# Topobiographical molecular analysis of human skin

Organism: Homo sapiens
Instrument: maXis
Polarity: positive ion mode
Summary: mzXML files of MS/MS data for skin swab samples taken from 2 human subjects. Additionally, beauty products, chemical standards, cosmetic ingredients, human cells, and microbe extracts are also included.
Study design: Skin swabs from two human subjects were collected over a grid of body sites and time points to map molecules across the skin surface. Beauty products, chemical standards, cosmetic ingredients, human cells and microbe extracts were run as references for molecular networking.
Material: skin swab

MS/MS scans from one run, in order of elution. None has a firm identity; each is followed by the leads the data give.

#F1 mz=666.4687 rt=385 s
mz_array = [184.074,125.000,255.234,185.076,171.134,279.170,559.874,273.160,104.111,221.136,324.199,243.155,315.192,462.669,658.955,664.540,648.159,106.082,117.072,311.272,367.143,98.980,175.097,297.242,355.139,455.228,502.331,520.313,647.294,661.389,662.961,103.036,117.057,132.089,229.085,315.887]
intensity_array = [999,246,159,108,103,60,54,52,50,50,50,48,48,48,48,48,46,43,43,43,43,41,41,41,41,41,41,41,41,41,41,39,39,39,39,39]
annotation = ["","C2H6O4P+","","","","","","","","","","","","","","","","","","C23H35+","","","C8H15O4+","C18H33O3+","","","","","","","","","","","",""]
Call: Best ion formula, uncertain: C34H69NO9P+. Confidence 0.75.

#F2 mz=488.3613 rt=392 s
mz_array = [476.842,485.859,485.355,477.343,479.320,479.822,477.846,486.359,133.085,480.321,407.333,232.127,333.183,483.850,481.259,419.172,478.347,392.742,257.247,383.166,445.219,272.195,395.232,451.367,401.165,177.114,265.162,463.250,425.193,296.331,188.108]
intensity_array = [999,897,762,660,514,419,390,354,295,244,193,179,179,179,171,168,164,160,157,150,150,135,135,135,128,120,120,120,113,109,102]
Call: Best ion formula, uncertain: C26H50NO7+. The call may need more than this one scan. Much of the strong signal is not assigned to this ion.

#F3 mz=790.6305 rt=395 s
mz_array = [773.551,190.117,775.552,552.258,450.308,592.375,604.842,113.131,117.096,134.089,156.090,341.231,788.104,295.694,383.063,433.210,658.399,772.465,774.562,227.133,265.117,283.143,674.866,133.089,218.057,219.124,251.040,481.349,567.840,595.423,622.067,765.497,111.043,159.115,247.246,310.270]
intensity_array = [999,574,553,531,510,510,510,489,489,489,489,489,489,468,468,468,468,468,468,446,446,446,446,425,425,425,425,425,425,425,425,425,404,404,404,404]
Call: Best ion formula, uncertain: C44H89NO8P+.

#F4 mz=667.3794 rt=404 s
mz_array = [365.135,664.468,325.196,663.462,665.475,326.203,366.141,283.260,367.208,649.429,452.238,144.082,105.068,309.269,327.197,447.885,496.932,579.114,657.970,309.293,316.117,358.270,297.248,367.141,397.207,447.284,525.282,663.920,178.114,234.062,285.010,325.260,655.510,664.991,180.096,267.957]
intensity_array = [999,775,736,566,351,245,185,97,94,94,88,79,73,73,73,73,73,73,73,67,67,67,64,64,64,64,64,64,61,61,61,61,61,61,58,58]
annotation = ["","","","","","","","C18H35O2+","C20H31O6+","","","","C8H9+","","","","","","","","","","","","C17H33O10+","C25H44KO4+","C26H46KO8+ loss of C8H14O2","","","","","","","","",""]
Call: Best ion formula, uncertain: C34H60KO10+. This ion alone may not settle the call. Confidence 0.53.

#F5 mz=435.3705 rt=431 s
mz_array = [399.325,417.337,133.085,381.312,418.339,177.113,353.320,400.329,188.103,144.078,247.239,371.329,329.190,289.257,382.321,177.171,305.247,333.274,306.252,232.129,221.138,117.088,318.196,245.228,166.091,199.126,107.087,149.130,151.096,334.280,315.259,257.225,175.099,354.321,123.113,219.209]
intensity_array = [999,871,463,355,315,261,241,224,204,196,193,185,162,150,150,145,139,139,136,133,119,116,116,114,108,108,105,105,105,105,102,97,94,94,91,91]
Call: Best ion formula, uncertain: C24H51O6+. This scan alone may not settle the call. Much of the strong signal is not assigned to this ion.

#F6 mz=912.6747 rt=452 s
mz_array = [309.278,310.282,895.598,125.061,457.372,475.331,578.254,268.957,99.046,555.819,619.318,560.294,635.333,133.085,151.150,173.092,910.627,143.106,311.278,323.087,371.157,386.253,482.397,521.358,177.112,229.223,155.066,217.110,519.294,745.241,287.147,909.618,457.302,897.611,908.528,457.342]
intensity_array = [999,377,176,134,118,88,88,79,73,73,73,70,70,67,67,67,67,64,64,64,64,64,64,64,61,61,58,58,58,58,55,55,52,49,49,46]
annotation = ["","","","","C25H55NaO3P+","","","","","","","C25H48NNaO9P+","","","","C10H14NaO+","","C8H15O2+","","","","","","","","","C6H12NaO3+","","","","","","","","",""]
Call: Best ion formula, uncertain: C49H96NNaO10P+. This ion alone may not settle the call. Confidence 0.66.

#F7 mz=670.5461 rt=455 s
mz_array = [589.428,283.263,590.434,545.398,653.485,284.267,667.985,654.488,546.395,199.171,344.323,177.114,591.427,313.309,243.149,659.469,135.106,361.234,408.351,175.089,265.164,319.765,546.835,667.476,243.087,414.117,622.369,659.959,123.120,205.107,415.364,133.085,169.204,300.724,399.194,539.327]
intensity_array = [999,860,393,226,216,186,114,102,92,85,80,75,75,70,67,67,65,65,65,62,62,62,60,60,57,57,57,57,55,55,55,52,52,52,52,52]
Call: Best ion formula, uncertain: C35H76NO10+. Much of the strong signal is not assigned to this ion.

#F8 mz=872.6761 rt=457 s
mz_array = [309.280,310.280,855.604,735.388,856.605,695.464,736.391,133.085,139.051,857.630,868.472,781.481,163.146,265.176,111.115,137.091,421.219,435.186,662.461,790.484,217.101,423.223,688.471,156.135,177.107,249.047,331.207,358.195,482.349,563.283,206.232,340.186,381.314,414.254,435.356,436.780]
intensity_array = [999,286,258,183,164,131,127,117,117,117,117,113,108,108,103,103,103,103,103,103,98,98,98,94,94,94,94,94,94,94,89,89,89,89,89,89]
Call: Best ion formula, uncertain: C49H95NO9P+. This ion alone may not settle the call.

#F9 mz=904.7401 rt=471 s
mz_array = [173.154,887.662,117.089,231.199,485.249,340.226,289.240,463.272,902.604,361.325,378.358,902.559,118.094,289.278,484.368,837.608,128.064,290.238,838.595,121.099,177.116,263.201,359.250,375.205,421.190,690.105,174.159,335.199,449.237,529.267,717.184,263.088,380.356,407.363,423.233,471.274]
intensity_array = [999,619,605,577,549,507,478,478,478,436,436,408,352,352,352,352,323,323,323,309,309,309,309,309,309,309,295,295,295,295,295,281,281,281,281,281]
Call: Best ion formula, uncertain: C58H98NO6+. This scan alone may not settle the call.

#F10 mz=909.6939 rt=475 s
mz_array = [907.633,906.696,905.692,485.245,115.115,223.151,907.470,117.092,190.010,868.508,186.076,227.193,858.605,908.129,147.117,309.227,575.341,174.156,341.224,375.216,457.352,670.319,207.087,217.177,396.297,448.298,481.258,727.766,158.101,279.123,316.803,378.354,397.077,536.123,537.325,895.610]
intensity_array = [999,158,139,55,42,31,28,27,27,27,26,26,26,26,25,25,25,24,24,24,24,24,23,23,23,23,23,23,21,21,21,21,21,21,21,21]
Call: Best ion formula, uncertain: C58H94NaO6+. This ion alone may not settle the call.

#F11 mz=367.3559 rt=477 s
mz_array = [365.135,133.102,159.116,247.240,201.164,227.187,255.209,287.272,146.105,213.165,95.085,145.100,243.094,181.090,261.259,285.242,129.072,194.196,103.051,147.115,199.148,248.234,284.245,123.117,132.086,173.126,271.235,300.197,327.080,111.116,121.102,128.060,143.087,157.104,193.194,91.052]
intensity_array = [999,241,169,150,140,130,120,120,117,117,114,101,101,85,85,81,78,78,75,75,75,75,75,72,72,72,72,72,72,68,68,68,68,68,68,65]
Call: Best ion formula, uncertain: C24H47O2+.

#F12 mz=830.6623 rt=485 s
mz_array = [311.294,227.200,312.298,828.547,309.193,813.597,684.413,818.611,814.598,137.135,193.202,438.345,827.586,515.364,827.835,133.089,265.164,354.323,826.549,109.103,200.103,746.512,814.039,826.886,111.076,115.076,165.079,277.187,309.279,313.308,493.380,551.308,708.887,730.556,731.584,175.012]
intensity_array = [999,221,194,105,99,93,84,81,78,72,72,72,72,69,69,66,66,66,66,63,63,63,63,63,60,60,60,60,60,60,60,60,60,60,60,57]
annotation = ["C20H39O2+","C14H27O2+","","","","","","","","","","","","C25H56O8P+","","","","","","","C6H19NO4P+","","","","","C6H11O2+","","","C20H37O2+","C20H41O2+","","","","","C42H84O7P+ loss of C5H9NO","C6H8O4P+"]
Call: Tentatively the lipid PA 44:2 (C47H89O8P, [M+NH4]+). Confidence 0.58.

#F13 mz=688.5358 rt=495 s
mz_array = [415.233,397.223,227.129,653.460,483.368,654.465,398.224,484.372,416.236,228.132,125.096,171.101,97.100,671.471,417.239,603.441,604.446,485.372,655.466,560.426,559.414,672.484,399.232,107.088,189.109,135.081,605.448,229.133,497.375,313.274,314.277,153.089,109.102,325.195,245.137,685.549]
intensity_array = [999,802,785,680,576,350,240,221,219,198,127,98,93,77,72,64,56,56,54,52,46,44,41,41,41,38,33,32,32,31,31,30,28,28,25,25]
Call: Best ion formula, uncertain: C38H74NO9+. Much of the strong signal is not assigned to this ion.

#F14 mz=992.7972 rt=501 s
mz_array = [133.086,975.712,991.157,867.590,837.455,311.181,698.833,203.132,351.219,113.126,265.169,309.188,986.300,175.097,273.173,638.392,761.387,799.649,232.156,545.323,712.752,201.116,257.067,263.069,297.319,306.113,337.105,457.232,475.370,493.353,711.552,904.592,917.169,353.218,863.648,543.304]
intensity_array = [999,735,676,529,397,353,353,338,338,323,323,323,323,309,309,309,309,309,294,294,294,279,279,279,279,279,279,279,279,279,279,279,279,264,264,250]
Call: Best ion formula, uncertain: C61H111KNO6+. This ion alone may not settle the call.

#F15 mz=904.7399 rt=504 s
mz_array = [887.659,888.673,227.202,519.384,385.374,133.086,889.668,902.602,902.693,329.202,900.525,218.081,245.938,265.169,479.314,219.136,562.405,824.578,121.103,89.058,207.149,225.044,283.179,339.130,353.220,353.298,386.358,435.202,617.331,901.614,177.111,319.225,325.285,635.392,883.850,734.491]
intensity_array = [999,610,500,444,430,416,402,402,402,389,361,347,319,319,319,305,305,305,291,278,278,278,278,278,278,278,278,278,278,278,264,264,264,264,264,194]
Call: Best ion formula, uncertain: C58H98NO6+.

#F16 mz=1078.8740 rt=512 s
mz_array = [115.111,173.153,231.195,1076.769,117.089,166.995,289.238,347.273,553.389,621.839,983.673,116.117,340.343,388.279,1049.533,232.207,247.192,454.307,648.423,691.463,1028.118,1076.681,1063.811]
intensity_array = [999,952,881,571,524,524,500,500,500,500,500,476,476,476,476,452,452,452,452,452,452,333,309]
annotation = ["C7H15O+","C10H21O2+","C13H27O3+","","C6H13O2+","","","C26H35+","","","","","","","","C16H26N+","","C32H40NO+","C40H58NO6+","","","",""]
Call: Best ion formula, uncertain: C71H116NO6+. This scan alone may not settle the call. Confidence 0.74.
